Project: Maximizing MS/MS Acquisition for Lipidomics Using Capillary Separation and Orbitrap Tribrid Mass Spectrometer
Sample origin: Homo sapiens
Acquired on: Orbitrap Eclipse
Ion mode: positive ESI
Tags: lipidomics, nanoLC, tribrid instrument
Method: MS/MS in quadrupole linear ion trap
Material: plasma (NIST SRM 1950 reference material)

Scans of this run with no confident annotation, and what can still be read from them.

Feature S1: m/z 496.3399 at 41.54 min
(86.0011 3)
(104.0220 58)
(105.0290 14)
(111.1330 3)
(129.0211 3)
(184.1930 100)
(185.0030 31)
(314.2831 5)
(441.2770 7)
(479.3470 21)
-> Ion formula C24H51NO7P+; adduct and structure open. A better scan would help confirm this. Much of the strong signal is not assigned to this ion.

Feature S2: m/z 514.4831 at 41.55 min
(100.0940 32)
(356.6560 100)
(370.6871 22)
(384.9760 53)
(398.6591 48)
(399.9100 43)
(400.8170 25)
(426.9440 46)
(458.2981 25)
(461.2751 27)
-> Ion formula probably C31H64NO4+. Much of the strong signal is not assigned to this ion.

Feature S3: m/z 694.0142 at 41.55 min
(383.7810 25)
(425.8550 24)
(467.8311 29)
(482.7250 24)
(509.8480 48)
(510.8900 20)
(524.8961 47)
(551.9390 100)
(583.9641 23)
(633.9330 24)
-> Likely inorganic or metal-containing ion. Estimated probability 0.65.

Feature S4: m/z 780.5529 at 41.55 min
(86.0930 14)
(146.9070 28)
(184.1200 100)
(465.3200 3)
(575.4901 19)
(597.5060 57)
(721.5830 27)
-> Ion formula probably C42H80NNaO8P+. A better scan would help confirm this. Much of the strong signal is not assigned to this ion.

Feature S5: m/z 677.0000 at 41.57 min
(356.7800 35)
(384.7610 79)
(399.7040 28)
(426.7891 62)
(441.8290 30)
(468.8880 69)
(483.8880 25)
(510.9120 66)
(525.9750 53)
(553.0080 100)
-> Likely inorganic or metal-containing ion. Estimated probability 0.65.

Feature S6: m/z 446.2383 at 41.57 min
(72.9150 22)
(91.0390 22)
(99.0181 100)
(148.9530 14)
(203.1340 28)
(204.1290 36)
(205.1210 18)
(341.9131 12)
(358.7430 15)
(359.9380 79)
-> No confident formula. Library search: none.

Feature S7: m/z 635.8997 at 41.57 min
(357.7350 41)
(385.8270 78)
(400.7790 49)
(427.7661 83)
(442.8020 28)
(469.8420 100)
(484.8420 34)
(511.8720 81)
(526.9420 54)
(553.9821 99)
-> Likely inorganic or metal-containing ion. Estimated probability 0.65.

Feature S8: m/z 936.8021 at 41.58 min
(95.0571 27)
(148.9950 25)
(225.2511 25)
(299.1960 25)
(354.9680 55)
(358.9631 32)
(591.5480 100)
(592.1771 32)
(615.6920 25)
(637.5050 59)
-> Ion formula C60H106NO6+; adduct and structure open. Much of the strong signal is not assigned to this ion.

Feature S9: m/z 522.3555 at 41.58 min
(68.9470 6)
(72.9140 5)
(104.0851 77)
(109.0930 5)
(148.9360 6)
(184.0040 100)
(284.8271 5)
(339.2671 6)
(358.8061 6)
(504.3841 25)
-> Ion formula probably C26H53NO7P+. A better scan would help confirm this.

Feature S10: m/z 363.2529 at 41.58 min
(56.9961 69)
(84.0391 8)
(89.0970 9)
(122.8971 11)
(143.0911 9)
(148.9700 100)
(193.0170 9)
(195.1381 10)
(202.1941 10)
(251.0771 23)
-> Ion formula probably C22H35O4+.

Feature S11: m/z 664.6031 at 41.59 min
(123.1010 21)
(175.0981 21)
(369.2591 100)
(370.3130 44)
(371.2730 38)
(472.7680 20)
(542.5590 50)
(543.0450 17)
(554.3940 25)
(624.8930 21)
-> Ion formula probably C45H78NO2+. A better scan would help confirm this. Much of the strong signal is not assigned to this ion.

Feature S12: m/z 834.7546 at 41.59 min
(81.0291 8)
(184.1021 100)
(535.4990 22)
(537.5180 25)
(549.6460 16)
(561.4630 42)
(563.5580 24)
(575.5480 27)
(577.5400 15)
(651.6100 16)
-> Ion formula probably C52H100NO6+. Much of the strong signal is not assigned to this ion.

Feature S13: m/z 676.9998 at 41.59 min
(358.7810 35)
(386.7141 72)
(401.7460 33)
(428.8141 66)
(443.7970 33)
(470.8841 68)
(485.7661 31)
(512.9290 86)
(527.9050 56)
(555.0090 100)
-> Likely inorganic or metal-containing ion. Estimated probability 0.65.

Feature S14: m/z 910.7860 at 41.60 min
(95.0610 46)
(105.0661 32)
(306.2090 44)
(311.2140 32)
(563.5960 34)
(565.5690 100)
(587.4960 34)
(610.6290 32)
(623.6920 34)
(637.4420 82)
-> Peaks explained: 610.6290 C43H80N+, 565.5690 C41H73+. Ion formula probably C58H104NO6+.

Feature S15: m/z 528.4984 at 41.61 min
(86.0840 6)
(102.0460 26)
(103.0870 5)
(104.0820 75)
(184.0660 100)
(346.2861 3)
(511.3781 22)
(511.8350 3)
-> Ion formula probably C32H66NO4+. A better scan would help confirm this. Much of the strong signal is not assigned to this ion.

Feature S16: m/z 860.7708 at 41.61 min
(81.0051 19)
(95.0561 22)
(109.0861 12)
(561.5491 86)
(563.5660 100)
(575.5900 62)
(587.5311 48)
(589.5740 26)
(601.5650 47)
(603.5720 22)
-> Ion formula probably C54H102NO6+.

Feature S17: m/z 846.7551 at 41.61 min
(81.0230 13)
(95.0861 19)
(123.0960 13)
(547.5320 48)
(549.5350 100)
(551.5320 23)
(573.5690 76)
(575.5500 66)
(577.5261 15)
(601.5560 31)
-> Ion formula probably C53H100NO6+.

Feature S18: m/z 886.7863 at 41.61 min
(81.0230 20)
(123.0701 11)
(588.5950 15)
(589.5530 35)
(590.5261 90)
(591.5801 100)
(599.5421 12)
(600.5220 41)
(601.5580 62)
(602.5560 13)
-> Ion formula probably C56H104NO6+.

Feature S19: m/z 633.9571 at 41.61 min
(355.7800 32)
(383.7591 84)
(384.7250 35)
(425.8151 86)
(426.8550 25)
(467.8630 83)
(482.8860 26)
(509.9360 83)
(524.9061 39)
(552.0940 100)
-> Likely inorganic or metal-containing ion. Estimated probability 0.65.

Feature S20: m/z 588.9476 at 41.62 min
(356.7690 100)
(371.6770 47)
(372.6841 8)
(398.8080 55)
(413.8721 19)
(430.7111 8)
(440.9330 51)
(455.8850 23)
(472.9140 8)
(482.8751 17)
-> Likely inorganic or metal-containing ion. Estimated probability 0.65.

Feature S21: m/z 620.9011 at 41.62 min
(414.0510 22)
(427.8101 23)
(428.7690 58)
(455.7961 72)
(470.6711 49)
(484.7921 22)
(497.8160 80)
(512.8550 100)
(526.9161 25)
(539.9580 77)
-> Likely inorganic or metal-containing ion. Estimated probability 0.65.

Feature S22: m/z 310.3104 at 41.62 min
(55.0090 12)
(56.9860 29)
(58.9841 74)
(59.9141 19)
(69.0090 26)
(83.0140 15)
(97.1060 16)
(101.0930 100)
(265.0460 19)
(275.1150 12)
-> Ion formula probably C20H40NO+. Much of the strong signal is not assigned to this ion.

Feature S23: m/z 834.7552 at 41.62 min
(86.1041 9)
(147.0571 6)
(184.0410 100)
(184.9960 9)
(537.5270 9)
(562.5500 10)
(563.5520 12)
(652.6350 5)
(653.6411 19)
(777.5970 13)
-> Ion formula probably C52H100NO6+.

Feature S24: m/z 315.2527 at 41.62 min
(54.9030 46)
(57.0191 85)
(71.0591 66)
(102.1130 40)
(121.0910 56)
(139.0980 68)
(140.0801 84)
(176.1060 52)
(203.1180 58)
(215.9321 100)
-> Ion formula C18H35O4+; adduct and structure open. A better scan would help confirm this. Much of the strong signal is not assigned to this ion.

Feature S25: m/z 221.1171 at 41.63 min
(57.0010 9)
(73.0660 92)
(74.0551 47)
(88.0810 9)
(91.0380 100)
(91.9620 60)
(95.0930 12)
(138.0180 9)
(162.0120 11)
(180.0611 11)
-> Ion formula probably C13H17O3+.

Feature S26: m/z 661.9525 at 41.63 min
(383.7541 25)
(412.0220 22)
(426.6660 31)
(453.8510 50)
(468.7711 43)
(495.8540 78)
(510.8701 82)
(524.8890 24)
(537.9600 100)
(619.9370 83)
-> Likely inorganic or metal-containing ion. Estimated probability 0.65.

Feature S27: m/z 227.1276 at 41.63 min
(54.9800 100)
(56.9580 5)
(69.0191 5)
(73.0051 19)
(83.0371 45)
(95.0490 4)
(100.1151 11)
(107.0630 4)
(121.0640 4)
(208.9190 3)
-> Ion formula C12H19O4+; adduct and structure open. A better scan would help confirm this. Much of the strong signal is not assigned to this ion.

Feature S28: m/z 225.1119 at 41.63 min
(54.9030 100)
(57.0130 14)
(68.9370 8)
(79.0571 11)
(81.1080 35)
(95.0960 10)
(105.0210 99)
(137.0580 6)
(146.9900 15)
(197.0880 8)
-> Ion formula C12H17O4+; adduct and structure open. A better scan would help confirm this.

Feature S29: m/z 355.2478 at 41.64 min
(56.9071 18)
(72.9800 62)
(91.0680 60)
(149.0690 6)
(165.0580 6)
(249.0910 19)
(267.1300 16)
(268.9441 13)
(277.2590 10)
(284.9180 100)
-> Likely siloxane background ion. A better scan would help confirm this. Estimated probability 0.93.

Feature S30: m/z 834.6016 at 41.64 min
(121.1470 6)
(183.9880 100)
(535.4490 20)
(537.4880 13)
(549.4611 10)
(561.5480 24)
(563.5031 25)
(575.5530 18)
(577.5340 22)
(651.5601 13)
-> Fragment formulas: 577.5340 C41H69O+, 563.5031 C36H67O4+, 537.4880 C34H65O4+. Ion formula probably C48H85NO8P+. Estimated probability 0.57.

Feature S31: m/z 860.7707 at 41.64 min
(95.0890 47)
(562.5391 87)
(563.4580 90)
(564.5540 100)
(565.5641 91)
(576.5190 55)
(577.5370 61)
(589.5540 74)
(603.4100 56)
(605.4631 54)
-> Main product ions: 589.5540 C39H73O3+, 576.5190 C33H70NO6+. Ion formula probably C54H102NO6+.

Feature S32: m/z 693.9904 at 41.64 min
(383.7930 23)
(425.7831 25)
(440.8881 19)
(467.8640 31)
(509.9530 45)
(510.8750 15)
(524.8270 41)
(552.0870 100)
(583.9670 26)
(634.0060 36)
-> Likely inorganic or metal-containing ion. Estimated probability 0.65.

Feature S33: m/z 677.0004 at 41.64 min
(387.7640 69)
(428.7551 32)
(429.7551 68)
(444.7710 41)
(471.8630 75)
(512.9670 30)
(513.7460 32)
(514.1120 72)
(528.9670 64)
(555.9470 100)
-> Likely inorganic or metal-containing ion. Estimated probability 0.65.

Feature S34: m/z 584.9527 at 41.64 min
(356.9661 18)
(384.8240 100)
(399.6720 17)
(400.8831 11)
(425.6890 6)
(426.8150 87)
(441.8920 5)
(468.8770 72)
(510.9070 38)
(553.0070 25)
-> Likely inorganic or metal-containing ion. Estimated probability 0.65.
